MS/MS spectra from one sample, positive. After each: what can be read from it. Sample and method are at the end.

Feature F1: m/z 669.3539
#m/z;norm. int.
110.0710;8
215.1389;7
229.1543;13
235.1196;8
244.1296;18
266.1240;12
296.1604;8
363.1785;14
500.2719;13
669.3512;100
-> Fragments with one fitting formula: 110.0710 C5H8N3+. It comes off at 1.2 min.

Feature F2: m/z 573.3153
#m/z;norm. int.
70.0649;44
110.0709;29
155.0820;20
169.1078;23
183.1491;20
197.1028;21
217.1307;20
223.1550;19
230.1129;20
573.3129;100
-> [M+H]+ of C27H40N8O6; a weak lead is NC(N)=NCCCC(N)C(=O)NCC(=O)N1CCCC1C(=O)NC(Cc1ccccc1)C(=O)N1CCCC1C(=O)O or something close to it. Likely class: Polypeptides. It comes off at 1.4 min.
Peak assignments: 70.0649 = C4H8N+; 110.0709 = C5H8N3+; 155.0820 = C7H11N2O2+; 169.1078 = C7H13N4O+; 183.1491 = C10H19N2O+; 223.1550 = C11H19N4O+; 230.1129 = C9H16N3O4+

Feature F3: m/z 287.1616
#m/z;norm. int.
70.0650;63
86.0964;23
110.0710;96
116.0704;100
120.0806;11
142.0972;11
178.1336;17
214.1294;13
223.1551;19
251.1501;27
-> Likely formula C13H22N2O5 ([M+H]+, ion C13H23N2O5+). It comes off at 1.4 min.
Peak assignments: 70.0650 = C4H8N+; 86.0964 = C5H12N+; 116.0704 = C5H10NO2+; 120.0806 = C8H10N+

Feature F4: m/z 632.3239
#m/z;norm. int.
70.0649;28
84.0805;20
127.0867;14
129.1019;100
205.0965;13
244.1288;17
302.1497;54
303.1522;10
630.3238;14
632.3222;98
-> [M+H]+ of C30H45N7O6S; a weak lead is CSCCC(NC(=O)C(C)N)C(=O)NC(CCCCN)C(=O)N1CCCC1C(=O)NC(Cc1c[nH]c2ccccc12)C(=O)O or something close to it. Likely class: Polypeptides. It comes off at 1.8 min.
Peak assignments: 70.0649 = C4H8N+; 84.0805 = C5H10N+; 127.0867 = C6H11N2O+; 129.1019 = C6H13N2O+; 205.0965 = C11H13N2O2+; 244.1288 = C10H18N3O4+; 632.3222 = precursor
Structure candidates for C30H45N7O6S [M+H]+, most likely first: CSCCC(NC(=O)C(C)N)C(=O)NC(CCCCN)C(=O)N1CCCC1C(=O)NC(Cc1c[nH]c2ccccc12)C(=O)O: 0.40; something else: 0.60

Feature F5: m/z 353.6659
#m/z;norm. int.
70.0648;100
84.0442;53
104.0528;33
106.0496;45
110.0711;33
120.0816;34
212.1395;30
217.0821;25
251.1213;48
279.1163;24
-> Fragments with one fitting formula: 110.0711 C5H8N3+, 106.0496 C3H8NO3+, 84.0442 C4H6NO+, 70.0648 C4H8N+. It comes off at 2.5 min.

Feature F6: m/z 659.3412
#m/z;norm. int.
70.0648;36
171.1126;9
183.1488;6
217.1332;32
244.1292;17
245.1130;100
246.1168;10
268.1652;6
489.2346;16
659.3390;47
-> [M+H]+ of C32H46N6O9; a weak lead is CC(NC(=O)C(N)C(C)C)C(=O)N1CCCC1C(=O)NC(Cc1ccccc1)C(=O)N1CCCC1C(=O)NC(CCC(=O)O)C(=O)O or something close to it. Likely class: Carboxylic acids and derivatives. It comes off at 3.0 min.
Peak assignments: 70.0648 = C4H8N+; 171.1126 = C8H15N2O2+; 183.1488 = C10H19N2O+; 217.1332 = C13H17N2O+; 244.1292 = C10H18N3O4+; 245.1130 = C10H17N2O5+; 268.1652 = C13H22N3O3+; 489.2346 = C24H33N4O7+; 659.3390 = precursor
Structure candidates for C32H46N6O9 [M+H]+, most likely first: CC(NC(=O)C(N)C(C)C)C(=O)N1CCCC1C(=O)NC(Cc1ccccc1)C(=O)N1CCCC1C(=O)NC(CCC(=O)O)C(=O)O: 0.39; something else: 0.61

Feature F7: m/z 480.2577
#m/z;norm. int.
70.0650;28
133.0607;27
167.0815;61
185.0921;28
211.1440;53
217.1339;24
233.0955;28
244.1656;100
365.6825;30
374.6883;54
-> Fragments with one fitting formula: 167.0815 C8H11N2O2+, 70.0650 C4H8N+. It comes off at 3.5 min.

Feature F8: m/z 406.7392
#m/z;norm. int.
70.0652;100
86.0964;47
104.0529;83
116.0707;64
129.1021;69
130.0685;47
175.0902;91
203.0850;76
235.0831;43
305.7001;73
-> Fragments with one fitting formula: 129.1021 C6H13N2O+, 116.0707 C5H10NO2+, 86.0964 C5H12N+, 70.0652 C4H8N+. It comes off at 3.8 min.

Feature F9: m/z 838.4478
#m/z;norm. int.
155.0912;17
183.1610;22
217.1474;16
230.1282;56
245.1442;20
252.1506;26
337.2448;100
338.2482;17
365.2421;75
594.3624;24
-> Likely formula C41H59N9O10 ([M+H]+, ion C41H60N9O10+). Likely class: Peptidomimetics. This scan alone may not settle the call. It comes off at 4.4 min.
Peak assignments: 183.1610 = C9H19N4+; 230.1282 = C13H16N3O+; 252.1506 = C18H20O+•
Structure candidates for C41H59N9O10 [M+H]+, most likely first: CCC(C)C(NC(=O)C1CCCN1C(=O)CNC(=O)C1CCCN1C(=O)C(Cc1ccccc1)NC(=O)C1CCCN1)C(=O)N1CCCC1C(=O)NC(CC(N)=O)C(=O)O: 0.42; CC(C)CC(NC(=O)C1CCCN1C(=O)CNC(=O)C1CCCN1C(=O)C(Cc1ccccc1)NC(=O)C1CCCN1)C(=O)N1CCCC1C(=O)NC(CC(N)=O)C(=O)O (in silico): 0.04; something else: 0.54

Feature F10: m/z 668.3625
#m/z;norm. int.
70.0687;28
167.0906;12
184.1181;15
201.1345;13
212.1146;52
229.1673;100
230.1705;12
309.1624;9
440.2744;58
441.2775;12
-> Likely formula C30H49N7O10 ([M+H]+, ion C30H50N7O10+). This scan alone may not settle the call. It comes off at 4.6 min.
Peak assignments: 167.0906 = C6H15O5+; 201.1345 = C8H17N4O2+; 212.1146 = C8H14N5O2+; 309.1624 = C24H21+; 440.2744 = C22H38N3O6+

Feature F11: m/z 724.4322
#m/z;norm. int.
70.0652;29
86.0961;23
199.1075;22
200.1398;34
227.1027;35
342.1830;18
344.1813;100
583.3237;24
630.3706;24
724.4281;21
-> Fragments with one fitting formula: 86.0961 C5H12N+, 70.0652 C4H8N+. It comes off at 7.9 min.

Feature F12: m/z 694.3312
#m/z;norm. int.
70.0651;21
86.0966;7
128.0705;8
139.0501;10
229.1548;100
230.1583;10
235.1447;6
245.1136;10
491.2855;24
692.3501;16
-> Fragments with one fitting formula: 139.0501 C6H7N2O2+, 128.0705 C6H10NO2+, 86.0966 C5H12N+, 70.0651 C4H8N+. It comes off at 8.5 min.

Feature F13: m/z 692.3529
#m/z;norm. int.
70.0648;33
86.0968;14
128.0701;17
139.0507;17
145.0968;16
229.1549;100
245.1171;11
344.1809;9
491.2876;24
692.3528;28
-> Fragments with one fitting formula: 145.0968 C6H13N2O2+, 128.0701 C6H10NO2+, 86.0968 C5H12N+, 70.0648 C4H8N+. Candidate ion formulas, none certain: C33H55KN3O10+ (score 0.19, explains 96%). It comes off at 8.5 min.

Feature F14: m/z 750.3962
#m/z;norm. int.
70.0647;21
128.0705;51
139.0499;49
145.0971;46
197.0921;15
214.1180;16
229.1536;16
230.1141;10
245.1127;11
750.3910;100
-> Fragments with one fitting formula: 145.0971 C6H13N2O2+, 139.0499 C6H7N2O2+, 128.0705 C6H10NO2+, 70.0647 C4H8N+. It comes off at 8.5 min.

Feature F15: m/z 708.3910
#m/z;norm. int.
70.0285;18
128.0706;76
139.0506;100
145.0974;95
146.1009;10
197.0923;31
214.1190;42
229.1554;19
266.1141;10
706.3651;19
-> Fragments with one fitting formula: 145.0974 C6H13N2O2+, 139.0506 C6H7N2O2+, 128.0706 C6H10NO2+, 70.0285 C3H4NO+. It comes off at 8.7 min.

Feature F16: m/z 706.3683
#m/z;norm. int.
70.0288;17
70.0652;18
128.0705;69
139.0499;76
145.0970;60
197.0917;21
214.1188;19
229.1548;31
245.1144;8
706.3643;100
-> Fragments with one fitting formula: 145.0970 C6H13N2O2+, 139.0499 C6H7N2O2+, 128.0705 C6H10NO2+, 70.0652 C4H8N+, 70.0288 C3H4NO+. Candidate ion formulas, none certain: C37H53N3NaO9+ (score 0.28, explains 96%). It comes off at 8.8 min.

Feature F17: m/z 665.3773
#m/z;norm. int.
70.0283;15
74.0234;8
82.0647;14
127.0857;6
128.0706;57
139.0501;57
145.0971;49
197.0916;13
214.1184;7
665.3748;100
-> Fragments with one fitting formula: 145.0971 C6H13N2O2+, 139.0501 C6H7N2O2+, 128.0706 C6H10NO2+, 82.0647 C5H8N+, 74.0234 C2H4NO2+, 70.0283 C3H4NO+. It comes off at 9.0 min.

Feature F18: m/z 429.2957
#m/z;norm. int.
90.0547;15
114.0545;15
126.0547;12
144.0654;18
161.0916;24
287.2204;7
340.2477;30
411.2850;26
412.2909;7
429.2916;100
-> Precursor loses H2O to 411.2850. Candidate ion formulas, none certain: C22H41N2O6+ (score 0.86, explains 94%). The first would be C22H40N2O6 as [M+H]+. If C22H41N2O6+: peaks explained: 411.2850 C22H39N2O5+, 340.2477 C19H34NO4+, 287.2204 C16H31O4+, 161.0916 C6H13N2O3+, 144.0654 C6H10NO3+, 126.0547 C6H8NO2+, 114.0545 C5H8NO2+, 90.0547 C3H8NO2+. It comes off at 9.1 min.

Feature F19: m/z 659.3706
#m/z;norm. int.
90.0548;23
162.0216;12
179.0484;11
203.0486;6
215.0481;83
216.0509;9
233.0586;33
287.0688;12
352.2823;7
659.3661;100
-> Fragments with one fitting formula: 90.0548 C3H8NO2+. It comes off at 9.1 min.

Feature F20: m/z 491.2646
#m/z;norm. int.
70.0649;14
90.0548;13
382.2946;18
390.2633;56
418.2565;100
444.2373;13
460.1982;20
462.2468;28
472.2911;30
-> Fragments with one fitting formula: 90.0548 C3H8NO2+, 70.0649 C4H8N+. It comes off at 9.2 min.

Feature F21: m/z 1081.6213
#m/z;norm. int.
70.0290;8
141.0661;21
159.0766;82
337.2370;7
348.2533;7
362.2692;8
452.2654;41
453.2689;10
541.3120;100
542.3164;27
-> The ion at 541.3120 would be the monomer if this is a proton-bound dimer. Fragments with one fitting formula: 159.0766 C6H11N2O3+, 141.0661 C6H9N2O2+, 70.0290 C3H4NO+. It comes off at 10.1 min.

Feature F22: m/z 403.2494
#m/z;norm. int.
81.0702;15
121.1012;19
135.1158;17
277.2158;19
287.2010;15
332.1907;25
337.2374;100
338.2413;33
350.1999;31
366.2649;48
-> Fragments with one fitting formula: 121.1012 C9H13+, 81.0702 C6H9+. It comes off at 10.3 min.

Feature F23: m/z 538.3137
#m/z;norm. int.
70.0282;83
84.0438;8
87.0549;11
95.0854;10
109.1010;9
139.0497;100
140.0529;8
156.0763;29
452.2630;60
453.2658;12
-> Candidate ion formulas, none certain: C27H44N3O8+ (score 0.75, explains 88%). If C27H44N3O8+: fragments: 452.2630 C24H38NO7+, 156.0763 C6H10N3O2+, 139.0497 C6H7N2O2+, 109.1010 C8H13+, 95.0854 C7H11+, 87.0549 C3H7N2O+, 84.0438 C4H6NO+, 70.0282 C3H4NO+. It comes off at 10.7 min.

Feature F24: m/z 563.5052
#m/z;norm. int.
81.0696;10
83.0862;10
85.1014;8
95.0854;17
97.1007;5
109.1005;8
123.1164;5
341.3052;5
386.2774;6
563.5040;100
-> Tentative composition C36H67O4+. It comes off at 16.2 min.
Peak assignments: 81.0696 = C6H9+; 83.0862 = C6H11+; 85.1014 = C6H13+; 95.0854 = C7H11+; 97.1007 = C7H13+; 109.1005 = C8H13+; 123.1164 = C9H15+; 341.3052 = C21H41O3+; 563.5040 = precursor

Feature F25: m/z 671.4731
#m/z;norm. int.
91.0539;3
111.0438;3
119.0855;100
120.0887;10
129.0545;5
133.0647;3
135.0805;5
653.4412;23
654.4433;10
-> Tentative composition C40H64NO7+. What was isolated is the M+1 isotope of that ion. It comes off at 19.4 min.

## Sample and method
Sample origin: Burkholderia
MS platform: impact
Run details: medium: LB; extract: solid-phase extraction; strain: Burkholderia cenocepacia J2315; genotype: hmgA variant
Project: Burkholderia trimethoprim LB
Repository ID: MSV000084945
